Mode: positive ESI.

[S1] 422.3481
TOP (over 70%) | 87.0442 [C4H7O2+]
HIGH (30 to 70%) | 209.1019 [C8H17O6+]
MID (10 to 30%) | 85.0650 [C5H9O+],89.0597,103.0391 [C4H7O3+],131.0704 [C6H11O3+],163.0964 [C7H15O4+],191.0914 [C8H15O5+]
LOW (up to 10%) | 149.0233,219.1229 [C10H19O5+]
-> C22H48NO6+; most likely C22H44O6 as [M+NH4]+. No structure assigned. A better scan would help confirm this. Estimated probability 0.79. RT = 6.2 min

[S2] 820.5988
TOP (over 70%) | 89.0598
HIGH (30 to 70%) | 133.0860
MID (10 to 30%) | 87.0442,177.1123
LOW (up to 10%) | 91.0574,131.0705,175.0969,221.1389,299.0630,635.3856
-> By mass alone: 89.0598 C4H9O2+, 87.0442 C4H7O2+. Often a marker: 89.0598 (polyethylene glycol unit); isomers are possible. No confident formula. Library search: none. RT = 6.2 min

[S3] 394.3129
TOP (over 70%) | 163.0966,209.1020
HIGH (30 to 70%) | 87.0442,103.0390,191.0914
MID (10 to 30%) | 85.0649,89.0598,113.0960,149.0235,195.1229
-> By mass alone: 103.0390 C4H7O3+, 89.0598 C4H9O2+, 87.0442 C4H7O2+. Often a marker: 89.0598 (polyethylene glycol unit); isomers are possible. No confident formula. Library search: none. RT = 6.2 min

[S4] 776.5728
TOP (over 70%) | 89.0598 [C4H9O2+]
HIGH (30 to 70%) | 133.0860
MID (10 to 30%) | 87.0442 [C4H7O2+],177.1123 [C8H17O4+]
LOW (up to 10%) | 117.0912,131.0702 [C6H11O3+],175.0969,221.1381,591.3594 [C26H55O14+],776.5703 [precursor]
-> Tentative composition C38H82NO14+. Class: Organooxygen compounds. Estimated probability 0.50. RT = 6.2 min.
Possible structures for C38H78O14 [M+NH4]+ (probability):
CCCCCCCCCCCCOCCOCCOCCOCCOCCOCCOCCOCCOCCOCCOCCOCCOCCO: 0.42
other: 0.58

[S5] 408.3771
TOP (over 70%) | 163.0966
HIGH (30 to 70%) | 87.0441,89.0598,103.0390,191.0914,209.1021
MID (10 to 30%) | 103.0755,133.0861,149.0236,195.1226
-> By mass alone: 103.0390 C4H7O3+, 89.0598 C4H9O2+, 87.0441 C4H7O2+. Often a marker: 89.0598 (polyethylene glycol unit); isomers are possible. No confident formula. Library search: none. RT = 6.3 min

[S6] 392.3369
TOP (over 70%) | 87.0442 [C4H7O2+]
HIGH (30 to 70%) | 175.0966 [C8H15O4+]
MID (10 to 30%) | 103.0391 [C4H7O3+],195.1226 [C8H19O5+]
LOW (up to 10%) | 89.0599,131.0704 [C6H11O3+],133.0860,147.0657 [C6H11O4+],165.0761 [C6H13O5+],193.8882
-> Tentative composition C21H46NO5+. Another ion of the same compound would help confirm this. Estimated probability 0.54. RT = 6.3 min

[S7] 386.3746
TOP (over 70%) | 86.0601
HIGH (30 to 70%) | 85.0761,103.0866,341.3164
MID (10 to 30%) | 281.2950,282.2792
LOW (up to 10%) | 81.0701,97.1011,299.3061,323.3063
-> Mass differences fit C2H7N to 341.3164. Tentative formulas, best first: C22H48N3O2+ (score 0.63, explains 95%). The first would be C22H47N3O2 as [M+H]+. If C22H48N3O2+: fragment formulas: 341.3164 C20H41N2O2+, 323.3063 C20H39N2O+, 299.3061 C18H39N2O+, 282.2792 C18H36NO+, 281.2950 C18H37N2+, 103.0866 C4H11N2O+, 86.0601 C4H8NO+, 85.0761 C4H9N2+. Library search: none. RT = 6.4 min

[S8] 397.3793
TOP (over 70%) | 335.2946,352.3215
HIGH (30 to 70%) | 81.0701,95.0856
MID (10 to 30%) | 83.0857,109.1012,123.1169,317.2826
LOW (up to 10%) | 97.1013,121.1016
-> Mass differences fit C2H7N to 352.3215. By mass alone: 123.1169 C9H15+, 121.1016 C9H13+, 109.1012 C8H13+, 97.1013 C7H13+, 95.0856 C7H11+, 83.0857 C6H11+, 81.0701 C6H9+. No confident formula. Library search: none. RT = 6.4 min

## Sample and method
Acquired on: Q Exactive
Study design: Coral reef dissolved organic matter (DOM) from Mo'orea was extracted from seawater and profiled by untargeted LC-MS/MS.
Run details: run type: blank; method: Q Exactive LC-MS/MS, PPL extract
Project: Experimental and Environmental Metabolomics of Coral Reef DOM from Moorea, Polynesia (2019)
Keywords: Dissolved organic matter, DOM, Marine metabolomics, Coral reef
